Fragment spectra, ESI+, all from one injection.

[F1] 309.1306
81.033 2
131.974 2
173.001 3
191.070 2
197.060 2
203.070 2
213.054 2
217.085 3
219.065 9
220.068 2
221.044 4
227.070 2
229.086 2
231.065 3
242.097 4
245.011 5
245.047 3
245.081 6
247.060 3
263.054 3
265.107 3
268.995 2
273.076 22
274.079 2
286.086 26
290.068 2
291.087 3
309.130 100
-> Composition C14H22NaO6+; not identified further. This scan alone may not settle the call. Retention time: 2.4 min.

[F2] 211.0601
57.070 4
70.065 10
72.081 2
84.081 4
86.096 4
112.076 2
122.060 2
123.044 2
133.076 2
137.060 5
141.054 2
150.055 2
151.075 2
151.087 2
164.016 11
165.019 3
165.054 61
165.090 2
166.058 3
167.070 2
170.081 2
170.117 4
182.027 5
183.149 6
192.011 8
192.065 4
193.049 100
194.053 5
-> Precursor loses H2O to 193.049, CH2O2 to 165.054. Fragments with one fitting formula: 137.060 C8H9O2+. Formula: undetermined. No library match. Retention time: 2.5 min.

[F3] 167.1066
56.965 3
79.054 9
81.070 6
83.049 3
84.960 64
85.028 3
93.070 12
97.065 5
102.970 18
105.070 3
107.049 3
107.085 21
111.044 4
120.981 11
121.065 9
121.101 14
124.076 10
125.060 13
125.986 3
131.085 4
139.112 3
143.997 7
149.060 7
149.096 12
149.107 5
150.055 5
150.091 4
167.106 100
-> Ion C10H15O2+, likely [M+H]+ of C10H14O2; structure open. Retention time: 2.5 min.

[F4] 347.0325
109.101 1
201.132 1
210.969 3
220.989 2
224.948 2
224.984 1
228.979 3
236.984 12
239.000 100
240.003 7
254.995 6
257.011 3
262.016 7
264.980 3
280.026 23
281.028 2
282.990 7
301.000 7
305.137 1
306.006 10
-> Likely iron adduct ion: FeC14H15N2O5+. Retention time: 2.5 min.

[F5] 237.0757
69.033 6 C4H5O+
81.070 4 C6H9+
109.065 4
111.044 4 C6H7O2+
121.065 4
135.080 4 C9H11O+
137.060 9 C8H9O2+
139.039 6 C7H7O3+ loss of C5H6O2
151.039 5 C8H7O3+ loss of C4H6O2
163.039 19 C9H7O3+ loss of C3H6O2
163.075 20 C10H11O2+ loss of C2H2O3
176.069 4
177.018 35 C9H5O4+ loss of C3H8O
177.054 5 C10H9O3+ loss of C2H4O2
189.055 15 C11H9O3+ loss of CH4O2
191.034 35 C10H7O4+ loss of C2H6O
191.070 26 C11H11O3+ loss of CH2O2
193.050 10 C10H9O4+ loss of C2H4O
195.029 45 C9H7O5+ loss of C3H6
196.096 7
197.081 16
207.065 50 C11H11O4+ loss of CH2O
208.069 4
210.087 4
219.065 100 C12H11O4+ loss of H2O
220.068 5
220.108 50
237.075 39 C12H13O5+ precursor
-> Ion C12H13O5+, likely [M+H]+ of C12H12O5; structure open. Retention time: 2.5 min.

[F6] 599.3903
81.070 10 C6H9+
84.081 50 C5H10N+
85.065 4
102.091 30 C5H12NO+
110.096 4 C7H12N+
115.039 7 C5H7O3+
123.117 38 C9H15+
128.107 5 C7H14NO+
145.049 3
159.065 15 C7H11O4+
162.076 4
166.159 15 C11H20N+
184.169 90 C11H22NO+
185.173 5
202.107 16 C9H16NO4+
216.123 100 C10H18NO4+
217.127 4
227.139 7 C11H19N2O3+
242.138 6 C12H20NO4+
245.149 7 C11H21N2O4+
285.181 14 C14H25N2O4+
298.201 51 C16H28NO4+
299.204 4
302.196 8 C15H28NO5+
385.269 12 C20H37N2O5+
459.269 3
499.301 10 C25H43N2O8+
599.389 97 C31H55N2O9+ precursor
-> Ion formula probably C31H55N2O9+. Retention time: 2.7 min.

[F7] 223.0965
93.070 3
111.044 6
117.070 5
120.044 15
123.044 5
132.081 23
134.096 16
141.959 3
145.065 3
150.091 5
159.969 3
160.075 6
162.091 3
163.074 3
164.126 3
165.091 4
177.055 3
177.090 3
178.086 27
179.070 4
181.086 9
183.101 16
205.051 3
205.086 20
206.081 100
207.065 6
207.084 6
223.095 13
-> Composition C12H15O4+; not identified further. This scan alone may not settle the call. Much of the strong signal is not assigned to this ion. Retention time: 2.7 min.

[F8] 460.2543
81.070 15 C6H9+
84.081 13 C5H10N+
89.060 4 C4H9O2+
99.044 9 C5H7O2+
101.023 7 C4H5O3+
102.091 17 C5H12NO+
115.039 10 C5H7O3+
123.117 47 C9H15+
124.120 3
145.049 9 C6H9O4+
159.065 36 C7H11O4+
176.091 5 C7H14NO4+
189.076 14 C8H13O5+
189.091 4 C12H13O2+
190.095 5
216.123 100 C10H18NO4+
217.126 7
220.064 5
231.053 8
242.138 4 C12H20NO4+
246.133 73 C11H20NO5+
247.136 5
249.065 3
360.165 7 C16H26NO8+
396.008 4
420.132 6
437.035 3
460.254 53 C22H38NO9+ precursor
-> Ion C22H38NO9+, likely [M+H]+ of C22H37NO9; structure open. Retention time: 2.8 min.
Possible structures for C22H37NO9 [M+H]+ (probability): COC(=O)CCC(=O)OC1CC(C)(C)N(CCOC(=O)CCC(=O)OCCO)C(C)(C)C1 (in silico) 0.20; not listed 0.80

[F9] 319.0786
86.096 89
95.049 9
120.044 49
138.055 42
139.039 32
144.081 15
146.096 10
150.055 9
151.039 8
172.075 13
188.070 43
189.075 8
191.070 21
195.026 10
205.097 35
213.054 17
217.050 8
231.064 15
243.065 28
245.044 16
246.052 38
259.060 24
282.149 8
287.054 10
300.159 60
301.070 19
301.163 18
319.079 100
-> Fragments with one fitting formula: 144.081 C10H10N+, 139.039 C7H7O3+, 138.055 C7H8NO2+, 95.049 C6H7O+, 86.096 C5H12N+. Possible markers: 86.096 (leucine or isoleucine immonium). Formula: undetermined. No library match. Retention time: 2.8 min.

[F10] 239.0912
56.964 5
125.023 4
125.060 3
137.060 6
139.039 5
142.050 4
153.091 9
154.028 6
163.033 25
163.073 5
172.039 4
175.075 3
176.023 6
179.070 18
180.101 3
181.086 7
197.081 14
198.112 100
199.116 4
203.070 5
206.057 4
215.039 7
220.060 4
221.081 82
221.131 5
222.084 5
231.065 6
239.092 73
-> Ion C12H15O5+, likely [M+H]+ of C12H14O5; structure open. Retention time: 2.9 min.

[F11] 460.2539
57.070 1
67.054 1
81.070 12 C6H9+
84.081 10 C5H10N+
89.060 2
95.085 2
99.044 7 C5H7O2+
101.023 6 C4H5O3+
102.091 13 C5H12NO+
115.039 8 C5H7O3+
123.117 36 C9H15+
124.120 2
133.086 1
145.049 8 C6H9O4+
159.065 26 C7H11O4+
176.091 4 C7H14NO4+
189.076 9 C8H13O5+
206.102 2
216.123 100 C10H18NO4+
217.126 6
242.138 4 C12H20NO4+
246.133 50 C11H20NO5+
247.137 4
272.149 2
298.201 2
360.165 3
396.008 1
460.253 61 C22H38NO9+ precursor
-> Ion formula probably C22H38NO9+. Retention time: 3.0 min.

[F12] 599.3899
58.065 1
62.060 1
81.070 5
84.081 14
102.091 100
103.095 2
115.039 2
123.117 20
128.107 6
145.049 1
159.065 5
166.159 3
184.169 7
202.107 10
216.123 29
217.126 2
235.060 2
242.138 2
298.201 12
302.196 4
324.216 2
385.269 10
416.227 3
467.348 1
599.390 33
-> Tentative formulas, best first: C31H55N2O9+ 0.63. Assuming C31H55N2O9+: assigned ions: 385.269 C20H37N2O5+, 298.201 C16H28NO4+, 216.123 C10H18NO4+, 202.107 C9H16NO4+, 184.169 C11H22NO+, 159.065 C7H11O4+, 128.107 C7H14NO+, 123.117 C9H15+, 102.091 C5H12NO+, 84.081 C5H10N+, 81.070 C6H9+. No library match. Retention time: 3.0 min.

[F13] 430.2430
67.054 1
81.070 7 C6H9+
84.081 6 C5H10N+ tetrahydropyridinium (piperidine type)
95.085 1
99.044 4
102.091 7 C5H12NO+
115.039 10 C5H7O3+ from *C(=O)CCC(=O)OC
123.117 26 C9H15+
124.120 1
133.049 1
159.065 23 C7H11O4+ from *CCOC(=O)CCC(=O)OC
176.092 5 C7H14NO4+
214.107 1
216.123 100 C10H18NO4+
217.126 6
242.138 4 C12H20NO4+
298.201 2
430.243 38 C21H36NO8+ precursor
-> Likely COC(=O)CCC(=O)OCCN1C(C)(C)CC(OC(=O)CCC(=O)OC)CC1(C)C (C21H35NO8, [M+H]+). Retention time: 3.2 min.
Possible structures for C21H35NO8 [M+H]+ (probability): COC(=O)CCC(=O)OCCN1C(C)(C)CC(OC(=O)CCC(=O)OC)CC1(C)C 0.78; not listed 0.22

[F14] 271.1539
69.070 16 C5H9+
81.070 9 C6H9+
91.054 7 C7H7+
93.070 8 C7H9+
95.085 8 C7H11+
97.065 10 C6H9O+
107.085 8 C8H11+
109.065 13 C7H9O+
125.060 11 C7H9O2+
129.070 8 C10H9+
137.060 28 C8H9O2+
143.070 31 C7H11O3+
147.117 36 C11H15+
151.039 14
161.081 13 C7H13O4+
161.132 9 C12H17+
165.088 13
171.117 43 C13H15+
173.132 9 C13H17+ loss of CH6O5
189.127 80 C13H17O+ loss of CH6O4
194.115 14
199.075 8
207.138 54 C13H19O2+ loss of CH2O2 + H2O
217.122 44 C14H17O2+ loss of 3 H2O
227.070 9
235.132 32 C14H19O3+ loss of 2 H2O
253.143 28 C14H21O4+ loss of H2O
255.065 100
-> Ion formula probably C14H23O5+. Retention time: 3.2 min.

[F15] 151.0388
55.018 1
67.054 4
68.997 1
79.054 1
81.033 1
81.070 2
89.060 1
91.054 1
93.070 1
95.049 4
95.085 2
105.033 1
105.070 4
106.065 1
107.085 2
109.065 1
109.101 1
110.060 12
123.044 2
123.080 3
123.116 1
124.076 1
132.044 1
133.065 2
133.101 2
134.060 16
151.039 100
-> Composition C8H7O3+; not identified further. This scan alone may not settle the call. Retention time: 3.3 min.

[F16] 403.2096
72.081 2
181.133 2
184.097 2
194.081 4
201.054 2
211.108 7
212.091 4
212.111 2
227.139 4
230.139 8
231.142 2
238.082 2
245.151 3 C14H22NaO2+
255.065 4
257.113 8
258.116 3
263.161 51 C14H24NaO3+
264.165 5
283.060 2
311.160 4
356.182 3
357.164 12
358.169 6
367.081 2
385.092 2
385.200 3
386.251 2
403.208 100 C21H32NaO6+ precursor
-> Ion C21H32NaO6+, likely [M+Na]+ of C21H32O6; structure open. This scan alone may not settle the call. Retention time: 3.5 min.

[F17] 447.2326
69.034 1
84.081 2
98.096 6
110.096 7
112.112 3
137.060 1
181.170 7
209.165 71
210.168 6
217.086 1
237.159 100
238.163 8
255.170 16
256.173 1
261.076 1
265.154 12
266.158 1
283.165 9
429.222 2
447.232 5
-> Tentative formulas, best first: C20H35N2O9+ 0.77. Top candidate: [M+H]+ of C20H34N2O9. Assuming C20H35N2O9+: main product ions: 283.165 C14H23N2O4+, 265.154 C14H21N2O3+, 255.170 C13H23N2O3+, 237.159 C13H21N2O2+, 209.165 C12H21N2O+, 181.170 C11H21N2+, 110.096 C7H12N+, 98.096 C6H12N+. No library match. Retention time: 3.5 min.

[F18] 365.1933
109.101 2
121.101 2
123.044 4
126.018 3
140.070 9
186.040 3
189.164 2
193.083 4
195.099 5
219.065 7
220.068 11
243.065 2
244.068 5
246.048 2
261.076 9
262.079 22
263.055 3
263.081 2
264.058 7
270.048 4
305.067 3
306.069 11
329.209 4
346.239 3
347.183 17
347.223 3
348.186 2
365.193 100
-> Composition C18H30NaO6+; not identified further. This scan alone may not settle the call. Retention time: 3.6 min.

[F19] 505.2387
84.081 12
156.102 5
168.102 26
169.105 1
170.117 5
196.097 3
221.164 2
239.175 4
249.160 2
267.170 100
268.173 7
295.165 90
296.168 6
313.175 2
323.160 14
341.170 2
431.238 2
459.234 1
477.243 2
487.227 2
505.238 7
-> Tentative formulas, best first: C22H37N2O11+ 0.84; C23H41N2O6S2+ 0.12. Top candidate: [M+H]+ of C22H36N2O11. Assuming C22H37N2O11+: fragments: 323.160 C16H23N2O5+, 295.165 C15H23N2O4+, 267.170 C14H23N2O3+, 170.117 C9H16NO2+, 168.102 C9H14NO2+, 156.102 C8H14NO2+, 84.081 C5H10N+. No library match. Retention time: 3.7 min.

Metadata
Species: Alternaria
Acquired on: Q Exactive
Study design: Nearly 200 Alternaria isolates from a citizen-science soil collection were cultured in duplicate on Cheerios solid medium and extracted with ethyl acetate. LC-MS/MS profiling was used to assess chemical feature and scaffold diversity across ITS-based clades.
Extract: ethyl acetate
Material: fungal culture extract
Method: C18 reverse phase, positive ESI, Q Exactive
Time: 3 weeks
Project: Chemical and Genetic Fungal Diversity
Keywords: LCMS, ALTERNARIA
Accession: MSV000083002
